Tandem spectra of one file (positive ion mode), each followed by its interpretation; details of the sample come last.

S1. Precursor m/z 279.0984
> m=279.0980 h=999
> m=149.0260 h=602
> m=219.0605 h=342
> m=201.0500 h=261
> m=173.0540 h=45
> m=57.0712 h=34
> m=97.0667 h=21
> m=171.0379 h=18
Losses from the precursor: C6H6 to 201.0500. Small ions: 57.0712 C4H9+. tR 4.8 min.

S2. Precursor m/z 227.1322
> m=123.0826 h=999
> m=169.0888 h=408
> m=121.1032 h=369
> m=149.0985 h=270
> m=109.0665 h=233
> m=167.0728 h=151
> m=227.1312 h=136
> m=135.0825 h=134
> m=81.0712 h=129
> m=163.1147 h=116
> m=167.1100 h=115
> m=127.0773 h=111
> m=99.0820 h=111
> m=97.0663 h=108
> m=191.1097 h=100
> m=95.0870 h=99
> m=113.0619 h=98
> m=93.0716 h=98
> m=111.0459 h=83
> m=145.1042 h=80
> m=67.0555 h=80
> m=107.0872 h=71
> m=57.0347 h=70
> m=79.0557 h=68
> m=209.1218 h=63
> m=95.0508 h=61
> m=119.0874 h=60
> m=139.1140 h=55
Losses from the precursor: 2 H2O to 191.1097, C2H4O2 to 167.1100, CH2O2 + H2O to 163.1147. Small ions: 81.0712 C6H9+, 79.0557 C6H7+, 67.0555 C5H7+. tR 4.8 min.

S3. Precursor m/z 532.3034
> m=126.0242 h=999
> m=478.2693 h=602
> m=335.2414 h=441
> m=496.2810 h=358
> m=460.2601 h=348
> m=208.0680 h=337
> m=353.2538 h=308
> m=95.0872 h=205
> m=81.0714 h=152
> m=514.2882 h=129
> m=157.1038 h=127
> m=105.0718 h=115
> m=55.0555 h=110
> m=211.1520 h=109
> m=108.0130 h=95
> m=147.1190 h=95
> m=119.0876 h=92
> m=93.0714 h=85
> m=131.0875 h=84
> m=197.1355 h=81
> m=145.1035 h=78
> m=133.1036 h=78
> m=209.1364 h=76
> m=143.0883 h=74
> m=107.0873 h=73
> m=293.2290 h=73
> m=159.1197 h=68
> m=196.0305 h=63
Losses from the precursor: 2 H2O to 496.2810, 3 H2O to 478.2693. Small ions: 55.0555 C4H7+. tR 4.8 min.

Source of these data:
Organism: Mus musculus
Mass spectrometer: Q Exactive
Data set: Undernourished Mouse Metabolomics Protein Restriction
